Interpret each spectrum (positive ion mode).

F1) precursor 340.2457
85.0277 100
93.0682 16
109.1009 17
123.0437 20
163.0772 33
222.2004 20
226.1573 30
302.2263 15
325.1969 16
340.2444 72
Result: Unassigned. RT 224 s.

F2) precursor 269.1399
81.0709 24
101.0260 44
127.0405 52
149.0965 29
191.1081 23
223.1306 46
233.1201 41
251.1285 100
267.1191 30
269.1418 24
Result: The ion is C14H21O5+. Much of the strong signal is not assigned to this ion. RT 206 s.

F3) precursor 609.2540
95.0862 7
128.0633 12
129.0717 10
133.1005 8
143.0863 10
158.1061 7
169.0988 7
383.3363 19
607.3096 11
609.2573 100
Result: Low-mass fragments fit 143.0863 C11H11+, 129.0717 C10H9+, 95.0862 C7H11+. RT 242 s.

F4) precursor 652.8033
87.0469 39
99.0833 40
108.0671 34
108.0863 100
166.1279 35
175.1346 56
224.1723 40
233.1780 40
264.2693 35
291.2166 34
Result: Low-mass fragments fit 108.0671 C3H10NO3+. RT 482 s.

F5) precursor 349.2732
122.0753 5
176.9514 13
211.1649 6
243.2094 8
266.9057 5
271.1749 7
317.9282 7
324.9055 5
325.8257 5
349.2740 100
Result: The ion is C20H38NaO3+. Another ion of the same compound would help confirm this. RT 410 s.

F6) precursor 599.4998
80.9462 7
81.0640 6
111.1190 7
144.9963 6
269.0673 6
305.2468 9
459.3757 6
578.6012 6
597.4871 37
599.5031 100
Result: Tentative composition C37H68NaO4+. Another ion of the same compound would help confirm this. RT 599 s.

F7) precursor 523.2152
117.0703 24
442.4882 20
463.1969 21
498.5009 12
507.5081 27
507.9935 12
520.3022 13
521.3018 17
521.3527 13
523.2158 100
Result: Tentative composition C24H36NaO11+. The call may need more than this one scan. RT 230 s.

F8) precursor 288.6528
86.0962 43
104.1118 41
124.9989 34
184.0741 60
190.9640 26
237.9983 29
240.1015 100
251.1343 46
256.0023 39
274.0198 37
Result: Low-mass fragments fit 86.0962 C5H12N+. RT 300 s.

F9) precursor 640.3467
131.0891 43
140.0718 21 C7H10NO2+
149.0603 94 C9H9O2+
188.0935 24 C8H14NO4+
337.1033 36
337.2762 23 C21H37O3+
556.3054 100
557.2993 47
604.3218 22
622.3469 27
Result: Likely formula C29H54NO12P ([M+H]+, ion C29H55NO12P+). A better scan would help confirm this. RT 290 s.
Chance of each structure for C29H54NO12P [M+H]+: CCCCCC=CCC=CCCCCCCCC(=O)OCC(O)COP(=O)(O)OCCNCC1(O)OCC(O)C(O)C1O 10%; CCCCCC=CCC=CCCCCCCCC(=O)OC(CO)COP(=O)(O)OCCNCC1(O)OCC(O)C(O)C1O 10%; none of these 80%

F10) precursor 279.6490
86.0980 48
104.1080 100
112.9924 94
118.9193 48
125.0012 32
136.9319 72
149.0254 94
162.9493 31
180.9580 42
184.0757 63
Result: No confident match or formula. RT 299 s.

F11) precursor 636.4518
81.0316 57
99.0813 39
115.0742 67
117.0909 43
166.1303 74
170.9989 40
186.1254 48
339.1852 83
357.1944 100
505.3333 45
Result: Not annotated. RT 586 s.

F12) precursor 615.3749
145.1039 9
147.1200 12
185.1344 9 C14H17+
199.1469 11
227.1848 10
367.3028 16
385.3124 100 C26H41O2+
386.3158 29
403.3218 31 C26H43O3+
404.3279 16
Result: Likely formula C32H54O11 ([M+H]+, ion C32H55O11+). RT 211 s.

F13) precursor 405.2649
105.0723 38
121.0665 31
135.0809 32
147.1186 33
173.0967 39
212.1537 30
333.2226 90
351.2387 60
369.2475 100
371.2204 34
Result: The ion is C24H37O5+. RT 228 s.

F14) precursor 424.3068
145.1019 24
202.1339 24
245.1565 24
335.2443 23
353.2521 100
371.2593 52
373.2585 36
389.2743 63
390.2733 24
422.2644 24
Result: [M+NH4]+ of C24H38O5; a weak lead is 3-alpha-7-beta-12-keto, CC(CCC(=O)O)C1CCC2C3C(O)CC4CC(O)CCC4(C)C3CC(=O)C12C or something close to it. RT 222 s.

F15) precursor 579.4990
83.0872 24 C6H11+
97.1021 31 C7H13+
109.1020 22 C8H13+
111.1178 40 C8H15+
133.1022 18 C10H13+
157.1191 14
179.1453 13 C12H19O+
193.1611 21 C13H21O+
245.2292 43 C18H29+
263.2373 100 C18H31O+
Result: Tentative composition C36H67O5+. A better scan would help confirm this. RT 525 s.

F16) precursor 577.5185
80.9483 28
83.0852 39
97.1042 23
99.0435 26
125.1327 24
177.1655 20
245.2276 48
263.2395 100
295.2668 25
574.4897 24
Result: The ion is C37H69O4+. A better scan would help confirm this. RT 599 s.

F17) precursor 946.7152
252.2714 13 C17H34N+
264.2701 100 C18H34N+
265.2762 23
282.2817 12 C18H36NO+
586.5923 10
604.6043 51 C40H78NO2+
605.6127 12
785.4706 6
928.7180 14 C52H98NO12+ (loss of H2O)
929.7078 7
Result: Likely formula C52H99NO13 ([M+H]+, ion C52H100NO13+). A better scan would help confirm this. RT 527 s.

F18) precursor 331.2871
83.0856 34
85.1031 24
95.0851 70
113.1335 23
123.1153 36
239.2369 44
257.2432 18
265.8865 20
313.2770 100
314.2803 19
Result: Tentative composition C19H39O4+. A better scan would help confirm this. RT 405 s.

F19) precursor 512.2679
76.0396 100 C2H6NO2+
95.0875 24
131.0853 27
133.1043 28
145.1015 29 C11H13+
147.1197 23
321.2585 37 C24H33+
339.2688 56 C24H35O+
414.3014 41
510.3001 24
Result: Tentative composition C26H42NO7S+. A better scan would help confirm this. RT 225 s.

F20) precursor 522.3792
81.0685 12
132.1035 17 C6H14NO2+
171.1151 11
209.1329 14 C16H17+
214.1467 17 C11H20NO3+
337.2551 39
468.3518 100 C30H46NO3+ (loss of 3 H2O)
469.3552 32
486.3506 19
519.3025 14
Result: Likely formula C30H51NO6 ([M+H]+, ion C30H52NO6+). RT 253 s.
Chance of each structure for C30H51NO6 [M+H]+: CC(CCC(=O)NCCCCCC(=O)O)C1CCC2C3C(O)CC4CC(O)CCC4(C)C3CC(O)C12C 30%; COC(=O)C(NC(=O)CCC(C)C1CCC2C3C(O)CC4CC(O)CCC4(C)C3CC(O)C12C)C(C)C 12%; CCOC(=O)CCCNC(=O)CCC(C)C1CCC2C3C(O)CC4CC(O)CCC4(C)C3CC(O)C12C 5%; none of these 53%

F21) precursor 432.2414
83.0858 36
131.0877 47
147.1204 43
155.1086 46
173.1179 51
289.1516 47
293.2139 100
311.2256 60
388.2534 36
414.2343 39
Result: Precursor loses H2O to 414.2343, CO2 to 388.2534. Low-mass fragments fit 155.1086 C9H15O2+, 131.0877 C10H11+, 83.0858 C6H11+. RT 200 s.

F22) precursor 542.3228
86.0961 11 C5H12N+
104.1074 100 C5H14NO+
162.9472 9
184.0748 8
337.2113 8
483.2505 36 C23H41NaO7P+ (loss of C3H9N)
484.2548 10
539.3162 21
539.8144 16
542.3283 50 C26H50NNaO7P+ (precursor)
Result: Tentatively the lipid LPC 18:2 (C26H50NO7P, [M+Na]+). RT 299 s.

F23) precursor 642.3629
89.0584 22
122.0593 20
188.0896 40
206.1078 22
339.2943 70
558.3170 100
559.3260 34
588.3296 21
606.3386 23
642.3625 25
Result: No annotation. RT 309 s.

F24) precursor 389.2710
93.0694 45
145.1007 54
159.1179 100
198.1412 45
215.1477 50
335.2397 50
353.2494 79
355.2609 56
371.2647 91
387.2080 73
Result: The ion is C24H37O4+. RT 230 s.

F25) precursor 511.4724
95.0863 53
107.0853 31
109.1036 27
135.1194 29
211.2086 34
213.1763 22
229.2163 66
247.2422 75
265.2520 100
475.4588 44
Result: The ion is C32H63O4+. A better scan would help confirm this. RT 493 s.

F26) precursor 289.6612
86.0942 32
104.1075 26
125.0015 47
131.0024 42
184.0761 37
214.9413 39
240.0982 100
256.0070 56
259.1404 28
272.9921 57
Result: Unknown. RT 322 s.

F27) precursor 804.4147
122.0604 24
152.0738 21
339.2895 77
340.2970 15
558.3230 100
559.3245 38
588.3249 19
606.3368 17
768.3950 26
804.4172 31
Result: Precursor loses 2 H2O to 768.3950. RT 296 s.

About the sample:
Sample origin: Homo sapiens
Acquired on: maXis
Material: stool
Clinical group: rotavirus vaccine responder
Recent antibiotic use: <1 month
Extract: ethanol extraction
Project: CMI - UVA Fecal Metabolomics 10.11.2018
